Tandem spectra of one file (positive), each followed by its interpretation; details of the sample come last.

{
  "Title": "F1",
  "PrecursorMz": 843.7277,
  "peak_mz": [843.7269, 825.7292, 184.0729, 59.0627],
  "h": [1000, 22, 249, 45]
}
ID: Ion formula C49H100N2O6P+; adduct and structure open. Class: Sphingolipids. RT 8.8 min.
Peaks:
- 184.0729 C5H15NO4P+
- 843.7269 precursor

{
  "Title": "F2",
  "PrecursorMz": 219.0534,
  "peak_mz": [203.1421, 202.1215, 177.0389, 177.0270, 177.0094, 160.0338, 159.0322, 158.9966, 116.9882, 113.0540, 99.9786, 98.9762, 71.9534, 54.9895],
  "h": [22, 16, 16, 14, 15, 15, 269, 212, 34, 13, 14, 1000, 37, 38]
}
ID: Reads as metal adduct ion. RT 8.8 min.

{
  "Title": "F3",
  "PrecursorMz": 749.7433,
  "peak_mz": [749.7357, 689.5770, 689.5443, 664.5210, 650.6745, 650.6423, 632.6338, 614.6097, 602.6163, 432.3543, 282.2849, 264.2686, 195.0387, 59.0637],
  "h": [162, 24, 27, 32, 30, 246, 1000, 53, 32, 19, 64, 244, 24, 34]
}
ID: Likely the lipid Cer 48:2;O2 (C48H93NO3, [M+NH4]+). RT 9.1 min.
Peaks:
- 264.2686 C18H34N+
- 632.6338 C42H82NO2+
- 650.6423 C42H84NO3+ (C6H13N lost)

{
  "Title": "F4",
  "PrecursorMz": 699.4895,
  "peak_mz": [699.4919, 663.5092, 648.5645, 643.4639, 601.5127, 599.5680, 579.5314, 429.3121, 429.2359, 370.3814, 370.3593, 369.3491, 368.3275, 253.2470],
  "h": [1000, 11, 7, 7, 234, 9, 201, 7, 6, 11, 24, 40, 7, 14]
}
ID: Best ion formula, uncertain: C37H73NaO8P+. Class: Glycerophospholipids. A better scan would help confirm this. RT 9.2 min.
Peaks:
- 579.5314 C35H72NaO4+
- 699.4919 precursor

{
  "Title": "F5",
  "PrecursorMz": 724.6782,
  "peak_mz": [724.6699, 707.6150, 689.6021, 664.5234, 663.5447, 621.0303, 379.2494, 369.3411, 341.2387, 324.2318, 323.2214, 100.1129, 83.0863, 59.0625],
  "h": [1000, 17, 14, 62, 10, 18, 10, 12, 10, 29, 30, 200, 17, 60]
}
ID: Low-mass fragments fit 100.1129 C6H14N+, 83.0863 C6H11+. Formula: undetermined. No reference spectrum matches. RT 9.2 min.

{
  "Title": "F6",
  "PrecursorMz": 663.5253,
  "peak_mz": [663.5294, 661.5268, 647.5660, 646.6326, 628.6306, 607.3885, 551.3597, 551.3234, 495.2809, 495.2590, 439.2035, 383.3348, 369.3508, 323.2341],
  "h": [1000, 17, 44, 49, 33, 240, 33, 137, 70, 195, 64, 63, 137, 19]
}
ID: Best ion formula, uncertain: C39H76KO5+. Another ion of the same compound would help confirm this. RT 9.3 min.

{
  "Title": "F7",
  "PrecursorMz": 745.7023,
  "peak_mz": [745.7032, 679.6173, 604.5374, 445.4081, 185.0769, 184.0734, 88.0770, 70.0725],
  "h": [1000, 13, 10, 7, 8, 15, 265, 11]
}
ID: Low-mass fragments fit 88.0770 C4H10NO+. Tentative formulas, best first: C44H93N2O6+, score 0.10. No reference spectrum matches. RT 9.3 min.

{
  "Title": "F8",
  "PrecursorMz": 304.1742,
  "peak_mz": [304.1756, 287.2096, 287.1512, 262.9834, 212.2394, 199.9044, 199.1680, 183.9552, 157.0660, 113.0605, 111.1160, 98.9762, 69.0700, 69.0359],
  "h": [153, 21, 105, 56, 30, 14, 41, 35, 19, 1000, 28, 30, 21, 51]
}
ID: Best ion formula, uncertain: C14H26NO6+. This spectrum alone may not be enough to confirm it. RT 9.7 min.
Candidates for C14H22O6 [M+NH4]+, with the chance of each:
- C=C(C)C(=O)OCCOCCOCCOC(=O)C(=C)C (0.56)
- other (0.44)
Peaks:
- 113.0605 C6H9O2+
- 287.1512 C14H23O6+ (NH3 lost)
- 304.1756 precursor

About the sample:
Sample origin: Homo sapiens
Method: positive mode QTOF
Material: fasted plasma
Clinical group: healthy control
Dataset: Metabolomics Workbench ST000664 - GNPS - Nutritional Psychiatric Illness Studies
